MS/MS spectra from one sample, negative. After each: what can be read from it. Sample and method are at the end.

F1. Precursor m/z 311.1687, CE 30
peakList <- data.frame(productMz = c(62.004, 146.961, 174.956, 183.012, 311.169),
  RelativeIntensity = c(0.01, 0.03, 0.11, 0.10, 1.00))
The ion is C17H27O3S-. A better scan would help confirm this. Observed at 13.4 min.

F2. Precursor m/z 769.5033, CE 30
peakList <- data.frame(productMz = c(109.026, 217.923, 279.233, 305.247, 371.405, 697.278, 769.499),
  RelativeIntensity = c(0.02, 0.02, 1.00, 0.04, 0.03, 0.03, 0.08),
  label = c(NA, NA, "C18H31O2-", NA, NA, NA, "precursor"))
Likely formula C42H75O10P ([M-H]-, ion C42H74O10P-). Likely class: Glycerophospholipids. Estimated probability 0.82. Observed at 12.4 min.

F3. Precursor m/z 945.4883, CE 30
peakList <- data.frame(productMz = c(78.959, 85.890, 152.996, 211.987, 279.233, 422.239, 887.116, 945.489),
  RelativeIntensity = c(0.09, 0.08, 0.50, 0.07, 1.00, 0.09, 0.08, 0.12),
  label = c("O3P-", NA, NA, NA, "C18H31O2-", NA, NA, "precursor"))
Likely formula C45H82O15P2 ([M+Na-2H]-, ion C45H80NaO15P2-). Likely class: Glycerophospholipids. This ion alone may not settle the call. Estimated probability 0.78. Observed at 11.4 min.

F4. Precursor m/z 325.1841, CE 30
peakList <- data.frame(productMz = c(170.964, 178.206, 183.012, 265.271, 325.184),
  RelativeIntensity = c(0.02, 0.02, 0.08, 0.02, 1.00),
  label = c(NA, NA, "C8H7O3S-", NA, "precursor"))
Likely formula C18H30O3S ([M-H]-, ion C18H29O3S-). Likely class: Benzene and substituted derivatives. Estimated probability 0.77. Observed at 13.7 min.
Chance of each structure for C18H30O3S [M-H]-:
- Dodecylbenzenesulfonic acid, CCCCCCCCCCCCc1ccc(S(=O)(=O)O)cc1, p=0.30
- 2-dodecylbenzenesulfonic acid, CCCCCCCCCCCCc1ccccc1S(=O)(=O)O, p=0.06
- 4-dodecan-3-ylbenzenesulfonic acid, CCCCCCCCCC(CC)c1ccc(S(=O)(=O)O)cc1, p=0.05
- not listed, p=0.59

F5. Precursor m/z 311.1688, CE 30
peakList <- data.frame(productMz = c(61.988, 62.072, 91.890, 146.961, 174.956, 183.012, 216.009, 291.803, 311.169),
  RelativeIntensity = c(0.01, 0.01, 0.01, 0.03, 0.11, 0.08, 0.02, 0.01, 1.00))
Best ion formula, uncertain: C17H27O3S-. This spectrum alone may not be enough to confirm it. Observed at 12.2 min.

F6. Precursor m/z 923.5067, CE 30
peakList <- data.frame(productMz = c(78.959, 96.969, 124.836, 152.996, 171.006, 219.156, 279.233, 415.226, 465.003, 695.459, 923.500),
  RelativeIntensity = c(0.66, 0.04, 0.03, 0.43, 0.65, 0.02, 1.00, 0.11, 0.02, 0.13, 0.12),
  label = c("O3P-", NA, NA, "C3H6O5P-", "C3H8O6P-", NA, "C18H31O2-", "C21H36O6P-", NA, NA, "precursor"))
Likely formula C45H82O15P2 ([M-H]-, ion C45H81O15P2-). Likely class: Glycerophospholipids. Estimated probability 0.87. Observed at 11.5 min.
Chance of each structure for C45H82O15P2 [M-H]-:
- CCCCCC=CCC=CCCCCCCCC(=O)OCC(COP(=O)(O)OCC(O)COP(=O)(O)OCC(O)CO)OC(=O)CCCCCCCC=CCC=CCCCCC (in silico), p=0.20
- CCCCCC=CCC=CCCCCCCCC(=O)OCC(O)COP(=O)(O)OCC(O)COP(=O)(O)OCC(O)COC(=O)CCCCCCCC=CCC=CCCCCC, p=0.09
- not listed, p=0.71

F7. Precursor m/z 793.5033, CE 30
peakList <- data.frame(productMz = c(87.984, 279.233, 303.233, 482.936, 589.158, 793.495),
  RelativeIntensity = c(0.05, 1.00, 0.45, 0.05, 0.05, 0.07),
  label = c(NA, "C18H31O2-", "C20H31O2-", NA, NA, "precursor"))
Likely formula C44H75O10P ([M-H]-, ion C44H74O10P-). Likely class: Glycerophospholipids. Estimated probability 0.90. Observed at 11.9 min.

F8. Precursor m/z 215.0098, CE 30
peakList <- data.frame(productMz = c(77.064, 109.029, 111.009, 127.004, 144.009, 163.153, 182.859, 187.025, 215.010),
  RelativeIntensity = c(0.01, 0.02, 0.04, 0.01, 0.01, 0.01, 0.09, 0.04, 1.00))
Best ion formula, uncertain: C10H3N2O4-. Observed at 11.9 min.

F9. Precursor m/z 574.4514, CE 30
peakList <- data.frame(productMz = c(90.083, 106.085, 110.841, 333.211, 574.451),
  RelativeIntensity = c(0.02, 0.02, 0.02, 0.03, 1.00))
Best ion formula, uncertain: C32H64NO5S-. Observed at 12.5 min.

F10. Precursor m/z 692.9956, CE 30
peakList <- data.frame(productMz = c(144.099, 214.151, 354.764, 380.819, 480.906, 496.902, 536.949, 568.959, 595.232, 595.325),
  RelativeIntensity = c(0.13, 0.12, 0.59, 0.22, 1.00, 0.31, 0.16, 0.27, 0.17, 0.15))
Likely inorganic or metal-containing ion. A better scan would help confirm this. Estimated probability 0.78. Observed at 13.6 min.

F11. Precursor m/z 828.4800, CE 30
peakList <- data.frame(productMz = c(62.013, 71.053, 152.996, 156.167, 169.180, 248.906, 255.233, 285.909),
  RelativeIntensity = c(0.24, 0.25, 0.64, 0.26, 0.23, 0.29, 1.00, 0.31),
  label = c(NA, NA, NA, NA, NA, NA, "C16H31O2-", NA))
Tentatively the lipid PS 38:6 (C44H74NO10P, [M+Na-2H]-). This ion alone may not settle the call. Estimated probability 0.57. Observed at 14.1 min.

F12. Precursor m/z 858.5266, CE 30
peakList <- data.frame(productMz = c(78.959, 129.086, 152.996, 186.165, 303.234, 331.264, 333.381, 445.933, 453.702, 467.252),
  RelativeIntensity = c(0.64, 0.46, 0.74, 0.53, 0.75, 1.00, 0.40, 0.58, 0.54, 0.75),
  label = c("O3P-", NA, "C3H6O5P-", NA, NA, "C22H35O2-", NA, NA, NA, NA))
Likely formula C48H78NO10P ([M-H]-, ion C48H77NO10P-). Likely class: Glycerophospholipids. A better scan would help confirm this. Estimated probability 0.86. Observed at 14.2 min.

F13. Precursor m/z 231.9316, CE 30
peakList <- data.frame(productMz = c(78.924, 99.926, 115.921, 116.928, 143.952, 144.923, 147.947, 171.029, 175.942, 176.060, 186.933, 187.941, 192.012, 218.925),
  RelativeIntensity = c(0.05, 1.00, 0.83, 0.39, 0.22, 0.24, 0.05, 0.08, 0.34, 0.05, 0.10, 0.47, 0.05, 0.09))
Likely inorganic or metal-containing ion. Estimated probability 0.80. Observed at 12.7 min.

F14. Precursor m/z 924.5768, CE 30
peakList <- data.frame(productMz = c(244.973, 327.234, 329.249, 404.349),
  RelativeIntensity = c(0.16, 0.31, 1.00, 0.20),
  label = c("C7H4NO7P-•", "C22H31O2-", "C22H33O2-", NA))
Likely the lipid PC 44:11 (C52H82NO8P, [M+HCOO]-). Estimated probability 0.80. Observed at 13.8 min.

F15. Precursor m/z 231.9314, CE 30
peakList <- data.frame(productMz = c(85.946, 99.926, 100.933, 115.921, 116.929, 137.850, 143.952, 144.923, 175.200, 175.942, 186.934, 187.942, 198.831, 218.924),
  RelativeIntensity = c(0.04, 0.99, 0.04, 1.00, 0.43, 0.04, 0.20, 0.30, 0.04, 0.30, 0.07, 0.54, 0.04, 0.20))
Likely inorganic or metal-containing ion. Estimated probability 0.80. Observed at 13.8 min.

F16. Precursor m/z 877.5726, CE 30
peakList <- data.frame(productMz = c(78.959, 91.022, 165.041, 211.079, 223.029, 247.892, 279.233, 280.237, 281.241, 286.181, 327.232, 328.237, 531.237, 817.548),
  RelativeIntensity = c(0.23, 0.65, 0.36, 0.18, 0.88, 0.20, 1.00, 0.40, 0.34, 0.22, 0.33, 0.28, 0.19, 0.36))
No formula scored well. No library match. Observed at 14.1 min.

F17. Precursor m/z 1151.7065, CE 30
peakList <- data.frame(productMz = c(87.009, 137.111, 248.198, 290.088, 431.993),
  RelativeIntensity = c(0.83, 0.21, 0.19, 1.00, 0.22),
  label = c("C3H3O3-", NA, NA, "C11H16NO8-", "C13H8N2O15-•"))
Tentatively GM3 d18:1/16:0, CCCCCCCCCCCCCC=CC(O)C(COC1OC(CO)C(OC2OC(CO)C(O)C(OC3(C(=O)O)CC(O)C(NC(C)=O)C(C(O)C(O)CO)O3)C2O)C(O)C1O)NC(=O)CCCCCCCCCCCCCCC or a related isomer (C57H104N2O21, [M-H]-). Estimated probability 0.51. Observed at 13.2 min.
Chance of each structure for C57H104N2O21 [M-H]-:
- GM3 d18:1/16:0, CCCCCCCCCCCCCC=CC(O)C(COC1OC(CO)C(OC2OC(CO)C(O)C(OC3(C(=O)O)CC(O)C(NC(C)=O)C(C(O)C(O)CO)O3)C2O)C(O)C1O)NC(=O)CCCCCCCCCCCCCCC, p=0.42
- GM3 d20:1/14:0, CCCCCCCCCCCCCCCC=CC(O)C(COC1OC(CO)C(OC2OC(CO)C(O)C(OC3(C(=O)O)CC(O)C(NC(C)=O)C(C(O)C(O)CO)O3)C2O)C(O)C1O)NC(=O)CCCCCCCCCCCCC, p=0.10
- GM3 d18:0/16:1, CCCCCCCCCC=CCCCCC(=O)NC(COC1OC(CO)C(OC2OC(CO)C(O)C(OC3(C(=O)O)CC(O)C(NC(C)=O)C(C(O)C(O)CO)O3)C2O)C(O)C1O)C(O)CCCCCCCCCCCCCCC, p=0.08
- GM3 d20:0/14:1, CCCCC=CCCCCCCCC(=O)NC(COC1OC(CO)C(OC2OC(CO)C(O)C(OC3(C(=O)O)CC(O)C(NC(C)=O)C(C(O)C(O)CO)O3)C2O)C(O)C1O)C(O)CCCCCCCCCCCCCCCCC, p=0.06
- not listed, p=0.34

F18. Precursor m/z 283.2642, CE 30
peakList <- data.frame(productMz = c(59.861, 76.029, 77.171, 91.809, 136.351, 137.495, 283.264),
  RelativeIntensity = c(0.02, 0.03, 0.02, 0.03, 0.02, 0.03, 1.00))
The ion is C18H35O2-. A better scan would help confirm this. Observed at 12.8 min.

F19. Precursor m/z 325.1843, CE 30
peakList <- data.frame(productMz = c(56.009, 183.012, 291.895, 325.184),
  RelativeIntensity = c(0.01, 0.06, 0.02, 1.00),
  label = c(NA, "C8H7O3S-", NA, "precursor"))
Likely formula C18H30O3S ([M-H]-, ion C18H29O3S-). Likely class: Benzene and substituted derivatives. Estimated probability 0.89. Observed at 12.4 min.
Chance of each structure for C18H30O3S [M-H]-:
- Dodecylbenzenesulfonic acid, CCCCCCCCCCCCc1ccc(S(=O)(=O)O)cc1, p=0.30
- 4-dodecan-3-ylbenzenesulfonic acid, CCCCCCCCCC(CC)c1ccc(S(=O)(=O)O)cc1, p=0.14
- 2-dodecylbenzenesulfonic acid, CCCCCCCCCCCCc1ccccc1S(=O)(=O)O, p=0.08
- not listed, p=0.48

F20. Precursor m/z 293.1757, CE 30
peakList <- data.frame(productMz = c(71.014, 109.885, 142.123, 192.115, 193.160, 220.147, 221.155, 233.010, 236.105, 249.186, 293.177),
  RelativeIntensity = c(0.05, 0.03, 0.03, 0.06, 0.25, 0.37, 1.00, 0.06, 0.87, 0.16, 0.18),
  label = c("C3H3O2-", NA, NA, NA, "C13H21O-", "C14H20O2-•", "C14H21O2- (loss of C3H4O2)", NA, "C13H16O4-•", "C16H25O2- (loss of CO2)", "precursor"))
Likely CC(C)(C)C1=CC(O)(CCC(=O)O)C=C(C(C)(C)C)C1=O or a close isomer (C17H26O4, [M-H]-). Estimated probability 0.82. Observed at 13.6 min.
Chance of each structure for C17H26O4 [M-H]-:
- CC(C)(C)C1=CC(O)(CCC(=O)O)C=C(C(C)(C)C)C1=O, p=0.44
- not listed, p=0.56

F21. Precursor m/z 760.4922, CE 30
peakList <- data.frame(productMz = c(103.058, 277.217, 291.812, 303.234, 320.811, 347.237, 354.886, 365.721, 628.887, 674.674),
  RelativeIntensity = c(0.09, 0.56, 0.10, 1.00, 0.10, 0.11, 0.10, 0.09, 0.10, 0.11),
  label = c(NA, "C18H29O2-", NA, "C20H31O2-", NA, "C18H36O4P-", NA, NA, NA, NA))
Likely the lipid PE 38:7 (C43H72NO8P, [M-H]-). Estimated probability 0.80. Observed at 14.0 min.

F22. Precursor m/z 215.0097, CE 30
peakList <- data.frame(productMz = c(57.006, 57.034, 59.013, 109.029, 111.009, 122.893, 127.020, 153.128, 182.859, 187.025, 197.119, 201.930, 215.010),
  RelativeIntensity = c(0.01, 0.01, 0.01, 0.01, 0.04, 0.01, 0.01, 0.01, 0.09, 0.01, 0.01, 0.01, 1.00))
No formula scored well. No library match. Observed at 13.6 min.

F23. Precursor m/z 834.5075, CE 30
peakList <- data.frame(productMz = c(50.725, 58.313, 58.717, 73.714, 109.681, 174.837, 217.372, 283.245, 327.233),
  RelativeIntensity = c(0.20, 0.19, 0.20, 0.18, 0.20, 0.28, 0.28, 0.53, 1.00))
Tentatively the lipid PE 44:12 (C49H74NO8P, [M-H]-). Much of the strong signal is not assigned to this ion. Observed at 13.7 min.

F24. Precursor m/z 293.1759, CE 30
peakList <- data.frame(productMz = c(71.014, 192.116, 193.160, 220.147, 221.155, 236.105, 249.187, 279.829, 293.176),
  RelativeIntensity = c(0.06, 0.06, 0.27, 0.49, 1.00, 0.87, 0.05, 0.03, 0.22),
  label = c("C3H3O2-", NA, "C13H21O-", "C14H20O2-•", "C14H21O2- (loss of C3H4O2)", "C13H16O4-•", NA, NA, "precursor"))
Likely CC(C)(C)C1=CC(O)(CCC(=O)O)C=C(C(C)(C)C)C1=O or a close isomer (C17H26O4, [M-H]-). Likely class: Prenol lipids. Estimated probability 0.82. Observed at 12.6 min.
Chance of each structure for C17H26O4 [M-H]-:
- CC(C)(C)C1=CC(O)(CCC(=O)O)C=C(C(C)(C)C)C1=O, p=0.44
- not listed, p=0.56

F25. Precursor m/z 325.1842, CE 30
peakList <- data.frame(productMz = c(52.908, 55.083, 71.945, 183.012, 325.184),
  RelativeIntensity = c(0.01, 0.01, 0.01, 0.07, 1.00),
  label = c(NA, NA, NA, "C8H7O3S-", "precursor"))
Likely formula C18H30O3S ([M-H]-, ion C18H29O3S-). Likely class: Benzene and substituted derivatives. Estimated probability 0.83. Observed at 12.8 min.
Chance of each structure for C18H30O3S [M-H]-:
- Dodecylbenzenesulfonic acid, CCCCCCCCCCCCc1ccc(S(=O)(=O)O)cc1, p=0.30
- 4-dodecan-3-ylbenzenesulfonic acid, CCCCCCCCCC(CC)c1ccc(S(=O)(=O)O)cc1, p=0.12
- 2-dodecylbenzenesulfonic acid, CCCCCCCCCCCCc1ccccc1S(=O)(=O)O, p=0.06
- not listed, p=0.52

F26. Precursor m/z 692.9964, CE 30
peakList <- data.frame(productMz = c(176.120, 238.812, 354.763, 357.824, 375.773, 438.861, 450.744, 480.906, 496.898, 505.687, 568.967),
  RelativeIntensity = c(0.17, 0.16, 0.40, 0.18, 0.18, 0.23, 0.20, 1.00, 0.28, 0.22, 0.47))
Likely inorganic or metal-containing ion. Estimated probability 0.65. Observed at 12.8 min.

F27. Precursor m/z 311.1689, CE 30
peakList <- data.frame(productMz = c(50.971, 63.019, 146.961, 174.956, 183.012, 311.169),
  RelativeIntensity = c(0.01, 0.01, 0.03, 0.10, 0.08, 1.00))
Best ion formula, uncertain: C17H27O3S-. Observed at 11.3 min.

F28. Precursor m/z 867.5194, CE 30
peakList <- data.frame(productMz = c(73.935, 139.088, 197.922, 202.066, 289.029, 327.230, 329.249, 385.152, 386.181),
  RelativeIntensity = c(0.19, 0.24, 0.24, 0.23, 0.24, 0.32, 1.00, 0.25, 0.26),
  label = c(NA, NA, NA, NA, NA, "C15H36O5P-", "C22H33O2-", NA, NA))
Likely formula C50H77O10P ([M-H]-, ion C50H76O10P-). A better scan would help confirm this. Estimated probability 0.75. Observed at 11.9 min.

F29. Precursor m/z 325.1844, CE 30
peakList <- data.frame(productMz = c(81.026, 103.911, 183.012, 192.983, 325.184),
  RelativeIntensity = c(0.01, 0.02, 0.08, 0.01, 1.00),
  label = c(NA, NA, "C8H7O3S-", NA, "precursor"))
Best ion formula, uncertain: C18H29O3S-. Likely class: Benzene and substituted derivatives. Estimated probability 0.52. Observed at 11.4 min.
Chance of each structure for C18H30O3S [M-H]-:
- Dodecylbenzenesulfonic acid, CCCCCCCCCCCCc1ccc(S(=O)(=O)O)cc1, p=0.30
- 4-dodecan-3-ylbenzenesulfonic acid, CCCCCCCCCC(CC)c1ccc(S(=O)(=O)O)cc1, p=0.03
- not listed, p=0.67

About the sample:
MS platform: Thermo Q Exactive Orbitrap
Sample: run type: pooled QC; method: negative mode; chromatography: Reversed phase; Imtakt Cadenza CD-C18 (150 x 2.1mm, 3um); treatment: Control Diet; genotype: WT; material: Heart
Data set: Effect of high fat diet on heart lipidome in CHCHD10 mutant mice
